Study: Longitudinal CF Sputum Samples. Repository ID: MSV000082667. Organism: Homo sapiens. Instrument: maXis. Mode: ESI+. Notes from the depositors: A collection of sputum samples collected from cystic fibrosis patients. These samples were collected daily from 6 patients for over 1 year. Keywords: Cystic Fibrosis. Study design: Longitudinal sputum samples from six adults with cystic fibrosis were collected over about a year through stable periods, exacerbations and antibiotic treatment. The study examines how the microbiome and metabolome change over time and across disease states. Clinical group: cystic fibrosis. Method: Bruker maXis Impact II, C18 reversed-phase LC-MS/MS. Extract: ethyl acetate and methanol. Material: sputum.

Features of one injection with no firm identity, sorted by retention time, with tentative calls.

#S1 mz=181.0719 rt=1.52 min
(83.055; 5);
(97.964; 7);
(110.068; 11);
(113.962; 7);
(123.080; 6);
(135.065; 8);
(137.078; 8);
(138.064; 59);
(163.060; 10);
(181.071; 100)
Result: Best ion formula, uncertain: C7H9N4O2+. A better scan would help confirm this.

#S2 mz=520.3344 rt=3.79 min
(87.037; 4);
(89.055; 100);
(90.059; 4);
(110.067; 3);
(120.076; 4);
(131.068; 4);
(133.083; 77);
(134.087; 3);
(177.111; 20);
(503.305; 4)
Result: Best ion formula, uncertain: C22H50NO12+. A better scan would help confirm this. Much of the strong signal is not assigned to this ion.

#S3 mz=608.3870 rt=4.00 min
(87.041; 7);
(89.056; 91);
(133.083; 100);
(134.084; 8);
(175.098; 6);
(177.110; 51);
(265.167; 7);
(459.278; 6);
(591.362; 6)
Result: Best ion formula, uncertain: C26H58NO14+. This spectrum alone may not be enough to confirm it. Much of the strong signal is not assigned to this ion.

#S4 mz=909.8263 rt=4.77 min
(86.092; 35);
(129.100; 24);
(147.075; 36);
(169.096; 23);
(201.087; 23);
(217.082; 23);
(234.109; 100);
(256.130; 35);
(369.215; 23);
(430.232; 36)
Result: By mass alone: 147.075 C5H11N2O3+. No formula scored well. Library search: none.

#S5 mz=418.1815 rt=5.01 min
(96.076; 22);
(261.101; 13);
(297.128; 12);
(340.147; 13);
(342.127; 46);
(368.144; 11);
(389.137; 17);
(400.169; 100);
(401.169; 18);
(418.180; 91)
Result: Losses from the precursor: H2O to 400.169. Tentative formulas, best first: C21H28N3O4S+ 0.45. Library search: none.

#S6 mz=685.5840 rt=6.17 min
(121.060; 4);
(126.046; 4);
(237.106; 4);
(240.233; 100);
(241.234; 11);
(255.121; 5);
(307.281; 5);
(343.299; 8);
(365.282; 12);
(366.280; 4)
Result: Composition C38H77N4O6+; not identified further.

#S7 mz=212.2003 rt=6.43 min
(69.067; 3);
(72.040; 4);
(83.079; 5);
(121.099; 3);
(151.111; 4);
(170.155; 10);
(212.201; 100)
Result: Composition C13H26NO+; not identified further. A better scan would help confirm this.

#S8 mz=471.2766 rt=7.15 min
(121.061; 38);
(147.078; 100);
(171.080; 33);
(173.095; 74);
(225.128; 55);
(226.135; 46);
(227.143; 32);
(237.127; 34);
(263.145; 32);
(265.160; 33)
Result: Composition C28H39O6+; not identified further. Class: Steroids and steroid derivatives.
Assigned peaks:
  237.127 C17H17O+
  227.143 C16H19O+
  226.135 C16H18O+•
  225.128 C16H17O+
  173.095 C12H13O+
  171.080 C12H11O+

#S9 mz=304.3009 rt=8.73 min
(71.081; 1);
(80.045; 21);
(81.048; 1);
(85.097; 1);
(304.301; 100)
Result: Composition C21H38N+; not identified further.

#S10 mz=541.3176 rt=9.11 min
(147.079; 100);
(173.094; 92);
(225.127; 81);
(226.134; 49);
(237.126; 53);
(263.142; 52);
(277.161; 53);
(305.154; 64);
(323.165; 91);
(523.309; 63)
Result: Tentatively Ciclesonide, CC(C)C(=O)OCC(=O)C12OC(C3CCCCC3)OC1CC1C3CCC4=CC(=O)C=CC4(C)C3C(O)CC12C (C32H44O7, [M+H]+). Class: Steroids and steroid derivatives.
Assigned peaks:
  323.165 C21H23O3+
  305.154 C21H21O2+
  263.142 C19H19O+
  237.126 C17H17O+
  226.134 C16H18O+•
  225.127 C16H17O+
Ranked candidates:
  Ciclesonide, CC(C)C(=O)OCC(=O)C12OC(C3CCCCC3)OC1CC1C3CCC4=CC(=O)C=CC4(C)C3C(O)CC12C as [M+H]+ (0.67)
  CC(=O)C12OC(C3CCCCC3)OC1CC1C3CCC4=CC(=O)C(OC(=O)C(C)C)=CC4(C)C3C(O)CC12C as [M+H]+ (0.07)
  CCCCCCOC(=O)OCC(=O)C12OC(CCC)OC1CC1C3CC=C4CC(=O)C=CC4(C)C3C(O)CC12C as [M+H-H2O]+ (0.05)
  CC(C)C(=O)OCC(=O)C1C2CC3C4CCC5=CC(=O)C=C(OC(C6CCCCC6)O2)C5(C)C4C(O)CC31C as [M+H]+ (0.05)
  other (0.16)

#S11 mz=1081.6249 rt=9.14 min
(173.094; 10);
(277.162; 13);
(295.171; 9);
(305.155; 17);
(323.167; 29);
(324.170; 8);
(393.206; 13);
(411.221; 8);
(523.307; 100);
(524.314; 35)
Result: Best ion formula, uncertain: C64H89O14+. This ion alone may not settle the call. Much of the strong signal is not assigned to this ion.

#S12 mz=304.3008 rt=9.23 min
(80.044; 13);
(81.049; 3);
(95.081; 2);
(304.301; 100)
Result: Composition C21H38N+; not identified further. A better scan would help confirm this.

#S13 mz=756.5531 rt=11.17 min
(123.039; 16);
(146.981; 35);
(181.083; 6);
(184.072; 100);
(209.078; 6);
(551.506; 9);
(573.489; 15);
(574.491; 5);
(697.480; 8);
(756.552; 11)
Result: Best ion formula, uncertain: C42H79NO8P+.
Assigned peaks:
  756.552 C42H79NO8P+ precursor
  697.480 C39H70O8P+ loss of C3H9N
  184.072 C5H15NO4P+
